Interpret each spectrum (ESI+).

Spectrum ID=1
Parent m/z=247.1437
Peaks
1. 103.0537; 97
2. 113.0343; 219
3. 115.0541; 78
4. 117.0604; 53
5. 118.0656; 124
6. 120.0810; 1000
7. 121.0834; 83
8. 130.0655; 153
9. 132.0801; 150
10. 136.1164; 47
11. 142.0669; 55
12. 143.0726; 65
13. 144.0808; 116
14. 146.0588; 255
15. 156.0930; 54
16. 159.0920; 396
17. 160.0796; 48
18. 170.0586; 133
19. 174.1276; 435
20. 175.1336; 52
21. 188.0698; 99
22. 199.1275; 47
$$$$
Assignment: Ion formula probably C14H19N2O2+. RT = 189 s.
Peaks: 188.0698 = C11H10NO2+ (C3H9N lost); 174.1276 = C12H16N+ (C2H3NO2 lost); 159.0920 = C10H11N2+ (C4H8O2 lost); 146.0588 = C9H8NO+; 144.0808 = C10H10N+; 132.0801 = C9H10N+; 130.0655 = C9H8N+; 120.0810 = C8H10N+; 118.0656 = C8H8N+; 115.0541 = C9H7+; 113.0343 = C4H5N2O2+; 103.0537 = C8H7+

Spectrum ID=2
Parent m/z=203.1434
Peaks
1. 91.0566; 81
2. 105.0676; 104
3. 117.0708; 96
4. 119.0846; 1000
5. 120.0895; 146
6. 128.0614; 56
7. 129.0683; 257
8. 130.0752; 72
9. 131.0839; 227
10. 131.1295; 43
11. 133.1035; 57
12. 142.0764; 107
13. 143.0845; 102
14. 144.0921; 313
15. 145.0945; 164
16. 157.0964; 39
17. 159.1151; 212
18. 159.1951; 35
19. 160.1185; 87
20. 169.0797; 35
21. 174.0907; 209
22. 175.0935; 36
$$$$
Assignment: Ion formula probably C14H19O+. This spectrum alone may not be enough to confirm it. RT = 194 s

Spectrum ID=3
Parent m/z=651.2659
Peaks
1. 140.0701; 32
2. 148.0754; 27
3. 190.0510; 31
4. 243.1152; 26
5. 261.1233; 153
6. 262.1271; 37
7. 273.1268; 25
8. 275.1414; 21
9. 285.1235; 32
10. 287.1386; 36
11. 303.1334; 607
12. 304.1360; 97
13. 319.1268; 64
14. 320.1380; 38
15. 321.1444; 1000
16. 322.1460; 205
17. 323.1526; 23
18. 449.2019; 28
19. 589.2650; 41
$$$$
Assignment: Ion formula probably C33H39N4O10+. RT = 205 s.
Peaks: 589.2650 = C32H37N4O7+ (CH2O3 lost); 321.1444 = C16H21N2O5+; 303.1334 = C16H19N2O4+; 261.1233 = C14H17N2O3+

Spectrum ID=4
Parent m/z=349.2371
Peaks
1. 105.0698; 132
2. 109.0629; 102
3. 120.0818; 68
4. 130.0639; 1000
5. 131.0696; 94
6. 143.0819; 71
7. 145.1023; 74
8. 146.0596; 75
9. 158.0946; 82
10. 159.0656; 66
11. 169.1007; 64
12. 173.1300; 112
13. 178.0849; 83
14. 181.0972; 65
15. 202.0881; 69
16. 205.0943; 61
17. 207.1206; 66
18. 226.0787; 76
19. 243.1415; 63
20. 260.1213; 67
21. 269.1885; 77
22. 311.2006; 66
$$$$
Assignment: Ion formula C21H33O4+; adduct and structure open. This scan alone may not settle the call. RT = 197 s

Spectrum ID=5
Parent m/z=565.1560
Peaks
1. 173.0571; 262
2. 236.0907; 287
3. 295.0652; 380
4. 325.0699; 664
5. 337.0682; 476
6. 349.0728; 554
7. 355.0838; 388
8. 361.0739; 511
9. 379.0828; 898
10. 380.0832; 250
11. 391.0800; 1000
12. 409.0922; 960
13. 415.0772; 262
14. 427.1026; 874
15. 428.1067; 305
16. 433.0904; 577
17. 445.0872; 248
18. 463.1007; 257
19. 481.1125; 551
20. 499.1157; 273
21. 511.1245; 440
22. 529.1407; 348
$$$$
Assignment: Ion formula C26H29O14+; adduct and structure open. This scan alone may not settle the call. RT = 185 s

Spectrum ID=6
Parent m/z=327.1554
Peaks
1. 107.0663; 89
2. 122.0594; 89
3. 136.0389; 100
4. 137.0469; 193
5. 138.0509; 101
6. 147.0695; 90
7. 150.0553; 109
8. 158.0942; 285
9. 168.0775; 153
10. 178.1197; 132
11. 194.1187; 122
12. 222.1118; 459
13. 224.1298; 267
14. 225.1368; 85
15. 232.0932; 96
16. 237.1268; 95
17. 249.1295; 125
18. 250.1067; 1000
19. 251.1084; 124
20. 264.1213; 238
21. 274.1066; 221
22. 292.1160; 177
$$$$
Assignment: Ion formula probably C15H23N2O6+. This scan alone may not settle the call. RT = 185 s.
Peaks: 274.1066 = C15H16NO4+ (2 H2O + NH3 lost); 250.1067 = C13H16NO4+ (C2H7NO2 lost); 222.1118 = C12H16NO3+; 168.0775 = C9H12O3+•; 150.0553 = C8H8NO2+; 137.0469 = C7H7NO2+•; 136.0389 = C7H6NO2+; 122.0594 = C7H8NO+

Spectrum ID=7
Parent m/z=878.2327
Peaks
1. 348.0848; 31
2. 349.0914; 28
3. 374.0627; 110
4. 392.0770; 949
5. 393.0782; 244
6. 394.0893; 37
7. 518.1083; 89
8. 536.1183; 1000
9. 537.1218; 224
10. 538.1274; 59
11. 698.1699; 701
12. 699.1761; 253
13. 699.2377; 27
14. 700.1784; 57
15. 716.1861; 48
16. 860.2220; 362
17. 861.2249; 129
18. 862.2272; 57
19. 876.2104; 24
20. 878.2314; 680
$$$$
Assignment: Losses from the precursor: H2O to 860.2220, C6H12O6 to 698.1699. No formula scored well. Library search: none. RT = 200 s

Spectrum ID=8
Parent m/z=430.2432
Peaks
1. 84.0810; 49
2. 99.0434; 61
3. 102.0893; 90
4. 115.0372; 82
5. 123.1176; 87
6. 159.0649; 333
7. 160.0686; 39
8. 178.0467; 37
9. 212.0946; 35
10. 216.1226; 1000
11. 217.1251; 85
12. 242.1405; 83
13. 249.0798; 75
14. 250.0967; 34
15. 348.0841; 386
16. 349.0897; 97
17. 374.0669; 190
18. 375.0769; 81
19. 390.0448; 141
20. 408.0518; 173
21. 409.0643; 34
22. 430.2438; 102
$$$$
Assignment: Ion formula probably C21H36NO8+. RT = 204 s.
Peaks: 430.2438 = C21H36NO8+ (precursor); 216.1226 = C10H18NO4+; 159.0649 = C7H11O4+; 123.1176 = C9H15+; 99.0434 = C5H7O2+; 84.0810 = C5H10N+

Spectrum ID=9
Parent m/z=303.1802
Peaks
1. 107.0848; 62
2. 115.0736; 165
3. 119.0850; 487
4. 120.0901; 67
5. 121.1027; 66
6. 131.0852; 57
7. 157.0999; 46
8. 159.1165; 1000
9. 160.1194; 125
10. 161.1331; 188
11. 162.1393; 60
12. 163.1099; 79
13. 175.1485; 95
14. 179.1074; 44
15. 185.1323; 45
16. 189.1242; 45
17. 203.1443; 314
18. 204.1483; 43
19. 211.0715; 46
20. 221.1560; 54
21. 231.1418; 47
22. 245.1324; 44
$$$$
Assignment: Ion formula probably C15H27O6+. This scan alone may not settle the call. RT = 195 s.
Peaks: 185.1323 = C14H17+; 175.1485 = C13H19+; 161.1331 = C12H17+; 159.1165 = C12H15+; 131.0852 = C10H11+; 119.0850 = C9H11+; 107.0848 = C8H11+

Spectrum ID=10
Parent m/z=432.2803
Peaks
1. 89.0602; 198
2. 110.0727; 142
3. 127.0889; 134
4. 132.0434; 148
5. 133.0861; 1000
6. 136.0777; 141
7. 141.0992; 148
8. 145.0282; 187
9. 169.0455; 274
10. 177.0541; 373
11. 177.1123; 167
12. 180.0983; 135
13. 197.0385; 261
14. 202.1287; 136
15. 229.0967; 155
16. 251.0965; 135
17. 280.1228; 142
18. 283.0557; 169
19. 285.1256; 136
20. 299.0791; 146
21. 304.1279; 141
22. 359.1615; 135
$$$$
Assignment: Low-mass fragments fit 133.0861 C6H13O3+, 89.0602 C4H9O2+. Commonly read as 133.0861 (polyethylene glycol unit), 89.0602 (polyethylene glycol unit), though other structures fit. No formula scored well. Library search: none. RT = 178 s

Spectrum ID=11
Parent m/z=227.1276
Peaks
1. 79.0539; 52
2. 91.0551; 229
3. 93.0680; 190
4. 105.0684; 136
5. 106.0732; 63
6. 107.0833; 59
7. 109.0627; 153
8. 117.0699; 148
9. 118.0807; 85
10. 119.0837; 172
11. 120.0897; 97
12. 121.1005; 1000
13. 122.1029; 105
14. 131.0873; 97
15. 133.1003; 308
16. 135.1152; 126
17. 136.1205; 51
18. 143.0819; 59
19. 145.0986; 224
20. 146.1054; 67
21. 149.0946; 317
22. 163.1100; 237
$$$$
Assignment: C12H19O4+; most likely C12H18O4 as [M+H]+. No structure assigned. This scan alone may not settle the call. RT = 177 s.
Peaks: 133.1003 = C10H13+ (C2H6O4 lost); 121.1005 = C9H13+; 117.0699 = C9H9+; 91.0551 = C7H7+; 79.0539 = C6H7+
Ranked candidates for C12H18O4 [M+H]+: 12-hydroxyjasmonic acid, O=C(O)CC1CCC(=O)C1CC=CCCO: 15%; 5-[4-(5-oxooxolan-2-yl)butyl]oxolan-2-one, O=C1CCC(CCCCC2CCC(=O)O2)O1: 9%; 3-(2-oxo-1-oxaspiro[4.5]decan-4-yl)propanoic acid, O=C(O)CCC1CC(=O)OC12CCCCC2: 3%; not listed: 73%

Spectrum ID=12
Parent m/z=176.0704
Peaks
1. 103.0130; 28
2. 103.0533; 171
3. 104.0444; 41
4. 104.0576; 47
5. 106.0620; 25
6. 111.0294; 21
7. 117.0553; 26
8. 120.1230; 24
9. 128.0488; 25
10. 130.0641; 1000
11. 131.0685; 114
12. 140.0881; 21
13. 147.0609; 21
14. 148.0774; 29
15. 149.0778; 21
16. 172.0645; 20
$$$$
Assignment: Ion formula probably C10H10NO2+. This spectrum alone may not be enough to confirm it. RT = 201 s.
Peaks: 130.0641 = C9H8N+ (CH2O2 lost); 103.0533 = C8H7+ (C2H3NO2 lost)
Ranked candidates for C10H9NO2 [M+H]+: Indole-3-acetic acid, O=C(O)Cc1c[nH]c2ccccc12: 45%; not listed: 55%

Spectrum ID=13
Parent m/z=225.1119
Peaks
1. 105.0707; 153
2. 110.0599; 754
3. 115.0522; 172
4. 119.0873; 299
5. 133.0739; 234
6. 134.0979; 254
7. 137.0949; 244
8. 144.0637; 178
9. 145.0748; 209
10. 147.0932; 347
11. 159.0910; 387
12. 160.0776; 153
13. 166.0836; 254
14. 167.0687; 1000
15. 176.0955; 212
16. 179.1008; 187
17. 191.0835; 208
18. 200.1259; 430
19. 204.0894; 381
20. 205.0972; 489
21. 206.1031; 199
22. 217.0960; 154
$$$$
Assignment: Ion formula probably C12H17O4+. This scan alone may not settle the call. Some main peaks are unassigned, so the spectrum may be mixed. RT = 179 s

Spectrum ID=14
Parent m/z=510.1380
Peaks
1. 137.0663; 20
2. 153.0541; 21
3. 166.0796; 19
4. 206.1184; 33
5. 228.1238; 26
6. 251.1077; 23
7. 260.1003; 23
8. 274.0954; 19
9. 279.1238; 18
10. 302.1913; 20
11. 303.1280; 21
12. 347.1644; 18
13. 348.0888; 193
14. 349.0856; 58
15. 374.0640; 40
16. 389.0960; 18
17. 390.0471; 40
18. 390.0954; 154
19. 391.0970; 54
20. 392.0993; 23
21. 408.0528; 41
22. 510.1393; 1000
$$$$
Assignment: Ion formula probably C26H24NO10+. This scan alone may not settle the call. RT = 202 s

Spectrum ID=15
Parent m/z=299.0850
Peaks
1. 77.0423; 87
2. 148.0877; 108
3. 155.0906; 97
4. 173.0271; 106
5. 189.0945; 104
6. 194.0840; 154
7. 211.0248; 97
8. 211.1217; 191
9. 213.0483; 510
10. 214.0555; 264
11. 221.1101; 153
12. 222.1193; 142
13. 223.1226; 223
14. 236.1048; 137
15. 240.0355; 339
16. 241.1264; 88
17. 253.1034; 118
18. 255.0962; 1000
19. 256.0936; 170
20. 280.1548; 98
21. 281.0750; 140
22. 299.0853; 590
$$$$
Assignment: Ion formula probably C16H15N2O2S+. This scan alone may not settle the call. RT = 187 s

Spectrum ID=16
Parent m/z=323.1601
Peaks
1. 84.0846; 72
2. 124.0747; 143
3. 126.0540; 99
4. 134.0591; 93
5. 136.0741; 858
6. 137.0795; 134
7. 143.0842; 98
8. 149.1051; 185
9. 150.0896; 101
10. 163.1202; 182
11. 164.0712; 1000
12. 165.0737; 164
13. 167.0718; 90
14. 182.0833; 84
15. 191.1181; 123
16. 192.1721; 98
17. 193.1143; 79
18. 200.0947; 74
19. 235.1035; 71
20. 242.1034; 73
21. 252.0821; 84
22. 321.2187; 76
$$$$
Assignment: Ion formula probably C16H23N2O5+. RT = 190 s.
Peaks: 191.1181 = C11H15N2O+; 164.0712 = C9H10NO2+; 134.0591 = C8H8NO+; 126.0540 = C6H8NO2+; 124.0747 = C7H10NO+

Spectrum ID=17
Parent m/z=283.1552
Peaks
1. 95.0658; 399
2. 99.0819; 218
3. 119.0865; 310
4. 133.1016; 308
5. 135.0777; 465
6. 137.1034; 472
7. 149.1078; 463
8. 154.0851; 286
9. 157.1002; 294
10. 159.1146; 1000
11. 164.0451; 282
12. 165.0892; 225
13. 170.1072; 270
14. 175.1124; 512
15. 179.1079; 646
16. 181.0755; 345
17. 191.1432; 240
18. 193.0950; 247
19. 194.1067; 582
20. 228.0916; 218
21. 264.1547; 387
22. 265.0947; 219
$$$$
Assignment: Low-mass fragments fit 149.1078 C9H13N2+, 133.1016 C10H13+. No formula scored well. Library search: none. RT = 192 s

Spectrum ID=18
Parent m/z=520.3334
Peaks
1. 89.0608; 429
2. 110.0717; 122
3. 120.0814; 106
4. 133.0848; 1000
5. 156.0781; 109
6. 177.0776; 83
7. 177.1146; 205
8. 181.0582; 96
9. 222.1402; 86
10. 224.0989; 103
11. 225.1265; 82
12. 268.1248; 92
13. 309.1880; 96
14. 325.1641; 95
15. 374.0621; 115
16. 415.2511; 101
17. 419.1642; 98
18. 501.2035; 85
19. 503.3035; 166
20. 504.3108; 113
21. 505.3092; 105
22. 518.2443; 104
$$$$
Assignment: Ion formula probably C22H50NO12+. Class: Organooxygen compounds. RT = 193 s.
Peaks: 503.3035 = C22H47O12+ (NH3 lost); 225.1265 = C16H17O+; 177.1146 = C11H15NO+•; 133.0848 = C6H13O3+

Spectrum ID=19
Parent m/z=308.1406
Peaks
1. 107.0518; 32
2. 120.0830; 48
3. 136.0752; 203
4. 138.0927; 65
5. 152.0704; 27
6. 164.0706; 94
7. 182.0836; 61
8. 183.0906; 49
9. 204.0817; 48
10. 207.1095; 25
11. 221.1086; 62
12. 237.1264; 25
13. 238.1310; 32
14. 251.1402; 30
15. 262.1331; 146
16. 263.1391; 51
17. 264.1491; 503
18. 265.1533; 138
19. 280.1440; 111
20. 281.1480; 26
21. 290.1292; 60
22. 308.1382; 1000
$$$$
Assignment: Ion formula probably C18H18N3O2+. This scan alone may not settle the call. RT = 198 s.
Peaks: 308.1382 = C18H18N3O2+ (precursor); 290.1292 = C18H16N3O+ (H2O lost); 280.1440 = C17H18N3O+ (CO lost); 264.1491 = C17H18N3+ (CO2 lost); 262.1331 = C17H16N3+ (CH2O2 lost); 237.1264 = C17H17O+ (CHN3O lost); 183.0906 = C12H11N2+; 182.0836 = C12H10N2+•; 164.0706 = C9H10NO2+; 152.0704 = C8H10NO2+; 136.0752 = C8H10NO+

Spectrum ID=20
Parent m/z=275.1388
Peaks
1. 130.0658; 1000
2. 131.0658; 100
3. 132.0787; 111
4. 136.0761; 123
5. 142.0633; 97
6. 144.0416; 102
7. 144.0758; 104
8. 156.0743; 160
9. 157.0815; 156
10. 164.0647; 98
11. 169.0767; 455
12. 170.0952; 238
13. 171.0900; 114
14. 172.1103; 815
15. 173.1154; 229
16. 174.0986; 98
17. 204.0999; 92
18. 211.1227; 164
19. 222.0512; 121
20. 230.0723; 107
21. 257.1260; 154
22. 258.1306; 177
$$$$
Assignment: Ion formula probably C15H19N2O3+. RT = 177 s

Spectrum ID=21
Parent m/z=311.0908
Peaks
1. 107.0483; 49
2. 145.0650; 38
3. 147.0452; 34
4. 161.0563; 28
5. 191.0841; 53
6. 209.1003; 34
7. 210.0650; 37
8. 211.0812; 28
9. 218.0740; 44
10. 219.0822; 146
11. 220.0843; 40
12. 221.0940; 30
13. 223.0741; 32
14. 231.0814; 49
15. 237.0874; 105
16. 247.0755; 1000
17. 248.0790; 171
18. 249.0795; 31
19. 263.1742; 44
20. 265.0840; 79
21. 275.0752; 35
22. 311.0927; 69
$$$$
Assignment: Ion formula C18H15O5+; adduct and structure open. This scan alone may not settle the call. RT = 208 s.
Peaks: 311.0927 = C18H15O5+ (precursor); 247.0755 = C17H11O2+ (CH2O2 + H2O lost); 107.0483 = C7H7O+

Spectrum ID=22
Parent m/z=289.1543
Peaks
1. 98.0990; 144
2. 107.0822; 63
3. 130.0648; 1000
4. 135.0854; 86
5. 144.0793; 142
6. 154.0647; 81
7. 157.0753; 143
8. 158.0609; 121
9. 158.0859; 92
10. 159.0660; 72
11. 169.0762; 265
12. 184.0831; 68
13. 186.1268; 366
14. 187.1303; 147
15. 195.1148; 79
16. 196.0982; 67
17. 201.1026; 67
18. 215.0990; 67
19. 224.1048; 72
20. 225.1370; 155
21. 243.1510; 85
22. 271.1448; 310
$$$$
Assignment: C16H21N2O3+; most likely C16H20N2O3 as [M+H]+. No structure assigned. RT = 203 s.
Peaks: 271.1448 = C16H19N2O2+ (H2O lost); 201.1026 = C12H13N2O+ (C4H8O2 lost); 186.1268 = C13H16N+; 169.0762 = C11H9N2+; 157.0753 = C10H9N2+; 154.0647 = C11H8N+; 130.0648 = C9H8N+; 107.0822 = C3H11N2O2+

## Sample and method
Sample origin: Mus musculus
MS platform: impact
Material: caecum tissue
Extract: methanol-water (1:1)
Method: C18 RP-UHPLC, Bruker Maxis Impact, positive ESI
Health: healthy
Study: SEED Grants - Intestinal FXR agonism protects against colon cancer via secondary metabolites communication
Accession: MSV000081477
